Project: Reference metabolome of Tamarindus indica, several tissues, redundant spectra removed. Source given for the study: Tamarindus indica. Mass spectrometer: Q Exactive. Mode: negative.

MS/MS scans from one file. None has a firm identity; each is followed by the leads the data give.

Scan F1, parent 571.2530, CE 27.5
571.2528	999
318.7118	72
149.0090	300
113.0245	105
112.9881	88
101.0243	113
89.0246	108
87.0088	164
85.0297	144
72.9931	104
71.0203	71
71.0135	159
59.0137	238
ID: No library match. Formula candidates: C24H44O13P- 0.79. Low-mass fragments fit 101.0243 C4H5O3-, 87.0088 C3H3O3-, 85.0297 C4H5O2-, 71.0135 C3H3O2-, 59.0137 C2H3O2-.

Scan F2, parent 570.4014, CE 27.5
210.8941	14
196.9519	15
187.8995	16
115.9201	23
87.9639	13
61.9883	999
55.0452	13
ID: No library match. Formula candidates: C31H56NO8- 0.72.

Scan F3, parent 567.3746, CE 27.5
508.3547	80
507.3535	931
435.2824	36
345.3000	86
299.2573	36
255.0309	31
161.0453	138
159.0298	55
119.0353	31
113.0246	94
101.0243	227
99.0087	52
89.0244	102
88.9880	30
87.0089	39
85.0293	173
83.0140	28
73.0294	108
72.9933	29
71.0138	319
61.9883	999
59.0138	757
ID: Tentative composition C28H55O11-.

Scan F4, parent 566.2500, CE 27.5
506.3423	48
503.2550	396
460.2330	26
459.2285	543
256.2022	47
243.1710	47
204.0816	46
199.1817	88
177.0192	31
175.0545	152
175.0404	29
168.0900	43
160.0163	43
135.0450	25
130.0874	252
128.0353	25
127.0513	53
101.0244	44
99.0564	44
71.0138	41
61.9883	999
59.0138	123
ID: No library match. No confident formula. Low-mass fragments fit 130.0874 C6H12NO2-, 127.0513 C5H7N2O2-, 59.0138 C2H3O2-.

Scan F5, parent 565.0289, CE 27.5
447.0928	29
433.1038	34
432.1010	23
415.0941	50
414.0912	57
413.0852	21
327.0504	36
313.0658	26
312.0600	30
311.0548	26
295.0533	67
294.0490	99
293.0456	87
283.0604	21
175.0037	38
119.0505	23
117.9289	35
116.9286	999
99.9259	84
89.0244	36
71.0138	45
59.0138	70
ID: Reads as inorganic or metal-containing ion.

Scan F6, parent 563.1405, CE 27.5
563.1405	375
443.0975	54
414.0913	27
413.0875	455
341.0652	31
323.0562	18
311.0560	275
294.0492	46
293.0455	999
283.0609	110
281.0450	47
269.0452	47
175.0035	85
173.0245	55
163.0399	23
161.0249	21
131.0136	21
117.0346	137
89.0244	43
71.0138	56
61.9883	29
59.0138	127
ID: Tentatively O=c1cc(-c2ccc(O)cc2)oc2c(C3OC(CO)C(O)C(O)C3OC3OCC(O)C(O)C3O)c(O)cc(O)c12 or a related isomer (C26H28O14, [M-H]-).
Chance of each structure for C26H28O14 [M-H]-: O=c1cc(-c2ccc(O)cc2)oc2c(C3OC(CO)C(O)C(O)C3OC3OCC(O)C(O)C3O)c(O)cc(O)c12, p=0.10 | Isovitexin 2''-O-arabinoside, O=c1cc(-c2ccc(O)cc2)oc2cc(O)c(C3OC(CO)C(O)C(O)C3OC3OCC(O)C(O)C3O)c(O)c12, p=0.06 | something else, p=0.84

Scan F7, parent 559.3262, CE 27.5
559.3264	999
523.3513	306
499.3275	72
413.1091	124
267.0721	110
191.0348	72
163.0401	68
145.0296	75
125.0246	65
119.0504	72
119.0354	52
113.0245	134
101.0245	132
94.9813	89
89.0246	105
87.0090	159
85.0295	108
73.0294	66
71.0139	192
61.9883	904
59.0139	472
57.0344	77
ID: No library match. No confident formula. Mass differences fit HCl to 523.3513. Low-mass fragments fit 113.0245 C5H5O3-, 101.0245 C4H5O3-, 87.0090 C3H3O3-, 71.0139 C3H3O2-, 59.0139 C2H3O2-.

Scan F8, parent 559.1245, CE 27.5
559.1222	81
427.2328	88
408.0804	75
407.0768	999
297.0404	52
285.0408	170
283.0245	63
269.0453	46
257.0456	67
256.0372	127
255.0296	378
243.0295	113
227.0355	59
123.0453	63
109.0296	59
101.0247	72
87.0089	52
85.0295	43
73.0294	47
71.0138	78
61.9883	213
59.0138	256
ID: Tentative composition C30H23O11-.

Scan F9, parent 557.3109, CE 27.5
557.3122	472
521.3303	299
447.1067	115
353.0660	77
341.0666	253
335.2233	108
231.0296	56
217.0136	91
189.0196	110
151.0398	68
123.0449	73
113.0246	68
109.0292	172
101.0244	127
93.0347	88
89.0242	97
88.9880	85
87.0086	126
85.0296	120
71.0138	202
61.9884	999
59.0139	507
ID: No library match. No confident formula. Low-mass fragments fit 109.0292 C6H5O2-, 101.0244 C4H5O3-, 87.0086 C3H3O3-, 71.0138 C3H3O2-, 59.0139 C2H3O2-.

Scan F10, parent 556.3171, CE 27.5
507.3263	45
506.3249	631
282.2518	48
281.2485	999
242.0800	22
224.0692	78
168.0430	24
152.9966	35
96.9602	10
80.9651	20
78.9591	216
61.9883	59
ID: Tentatively the lipid LPC 18:1 (C26H52NO7P, [M+Cl]-).

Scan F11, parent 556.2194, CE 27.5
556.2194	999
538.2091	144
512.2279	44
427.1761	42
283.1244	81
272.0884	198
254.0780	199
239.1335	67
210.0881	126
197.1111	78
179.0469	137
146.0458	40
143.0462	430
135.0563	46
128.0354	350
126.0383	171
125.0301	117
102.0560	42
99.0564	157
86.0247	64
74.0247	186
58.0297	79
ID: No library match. No confident formula. Mass differences fit H2O to 538.2091. Low-mass fragments fit 143.0462 C5H7N2O3-, 128.0354 C5H6NO3-, 99.0564 C4H7N2O-, 74.0247 C2H4NO2-, 58.0297 C2H4NO-.

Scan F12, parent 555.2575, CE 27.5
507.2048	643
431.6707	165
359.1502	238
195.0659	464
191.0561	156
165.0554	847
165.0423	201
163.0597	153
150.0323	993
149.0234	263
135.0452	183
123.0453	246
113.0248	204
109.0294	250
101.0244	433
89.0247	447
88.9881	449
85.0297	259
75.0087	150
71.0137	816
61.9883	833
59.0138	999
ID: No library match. No confident formula. Low-mass fragments fit 101.0244 C4H5O3-, 89.0247 C3H5O3-, 85.0297 C4H5O2-, 71.0137 C3H3O2-, 59.0138 C2H3O2-.

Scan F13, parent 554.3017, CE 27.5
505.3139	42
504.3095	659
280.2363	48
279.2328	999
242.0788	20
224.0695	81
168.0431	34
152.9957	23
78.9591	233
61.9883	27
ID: Probably LPC 18:2, C26H50NO7P, as [M+Cl]-.

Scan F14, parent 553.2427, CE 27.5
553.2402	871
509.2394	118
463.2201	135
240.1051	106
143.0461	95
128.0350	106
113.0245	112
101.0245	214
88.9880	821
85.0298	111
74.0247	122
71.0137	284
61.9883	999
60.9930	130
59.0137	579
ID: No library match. No confident formula. Low-mass fragments fit 113.0245 C5H5O3-, 101.0245 C4H5O3-, 74.0247 C2H4NO2-, 71.0137 C3H3O2-, 59.0137 C2H3O2-.

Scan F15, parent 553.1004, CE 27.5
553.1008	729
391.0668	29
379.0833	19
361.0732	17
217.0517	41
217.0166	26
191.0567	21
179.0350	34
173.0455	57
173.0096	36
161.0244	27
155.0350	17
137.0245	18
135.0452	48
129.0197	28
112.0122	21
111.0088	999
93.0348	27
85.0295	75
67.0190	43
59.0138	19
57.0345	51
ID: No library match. No confident formula. Low-mass fragments fit 111.0088 C5H3O3-, 85.0295 C4H5O2-, 57.0345 C3H5O-.

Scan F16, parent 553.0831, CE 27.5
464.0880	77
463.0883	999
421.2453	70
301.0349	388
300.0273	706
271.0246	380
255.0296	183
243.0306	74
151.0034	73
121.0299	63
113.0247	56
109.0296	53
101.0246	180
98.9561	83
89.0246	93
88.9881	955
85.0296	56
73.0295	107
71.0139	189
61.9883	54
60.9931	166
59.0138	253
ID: C23H21O16-; most likely C23H22O16 as [M-H]-. No structure assigned.

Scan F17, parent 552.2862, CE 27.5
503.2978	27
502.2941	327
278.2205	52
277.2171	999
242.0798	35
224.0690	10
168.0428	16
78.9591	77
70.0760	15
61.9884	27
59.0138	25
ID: Tentatively the lipid LPC 18:3 (C26H48NO7P, [M+Cl]-).

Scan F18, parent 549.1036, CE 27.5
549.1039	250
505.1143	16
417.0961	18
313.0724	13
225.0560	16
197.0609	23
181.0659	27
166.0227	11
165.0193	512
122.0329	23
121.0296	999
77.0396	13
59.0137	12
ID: Tentatively O=C(O)c1ccc(C(=O)OCCOC(=O)c2ccc(C(=O)OCCOC(=O)c3ccc(C(=O)O)cc3)cc2)cc1 or a related isomer (C28H22O12, [M-H]-).
Chance of each structure for C28H22O12 [M-H]-: O=C(O)c1ccc(C(=O)OCCOC(=O)c2ccc(C(=O)OCCOC(=O)c3ccc(C(=O)O)cc3)cc2)cc1, p=0.38 | something else, p=0.62

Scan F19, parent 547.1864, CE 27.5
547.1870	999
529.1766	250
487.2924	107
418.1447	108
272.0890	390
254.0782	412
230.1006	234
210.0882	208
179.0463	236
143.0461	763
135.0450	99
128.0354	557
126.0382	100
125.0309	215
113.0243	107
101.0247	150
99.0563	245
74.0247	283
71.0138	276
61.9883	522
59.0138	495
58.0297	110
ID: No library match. Formula candidates: C25H31N4O8S- 0.17. Mass differences fit H2O to 529.1766, C5H7NO3 to 418.1447. Low-mass fragments fit 143.0461 C5H7N2O3-, 128.0354 C5H6NO3-, 74.0247 C2H4NO2-, 71.0138 C3H3O2-, 59.0138 C2H3O2-.

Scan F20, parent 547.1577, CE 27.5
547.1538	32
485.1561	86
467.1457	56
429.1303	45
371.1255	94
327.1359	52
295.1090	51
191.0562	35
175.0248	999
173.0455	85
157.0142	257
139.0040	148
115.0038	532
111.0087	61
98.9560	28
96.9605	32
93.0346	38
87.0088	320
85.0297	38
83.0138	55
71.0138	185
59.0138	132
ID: Tentative composition C25H27N2O12-.

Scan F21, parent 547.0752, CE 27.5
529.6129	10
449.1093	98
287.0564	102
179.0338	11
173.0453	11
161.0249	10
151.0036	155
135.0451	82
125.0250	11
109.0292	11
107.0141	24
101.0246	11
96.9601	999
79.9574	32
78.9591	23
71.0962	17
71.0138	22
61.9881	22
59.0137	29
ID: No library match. Formula candidates: C21H23O15S- 0.16.

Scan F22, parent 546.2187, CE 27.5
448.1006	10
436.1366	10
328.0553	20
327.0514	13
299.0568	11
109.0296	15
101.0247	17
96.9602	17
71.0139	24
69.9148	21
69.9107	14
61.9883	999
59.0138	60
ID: Tentative composition C24H36NO13-.
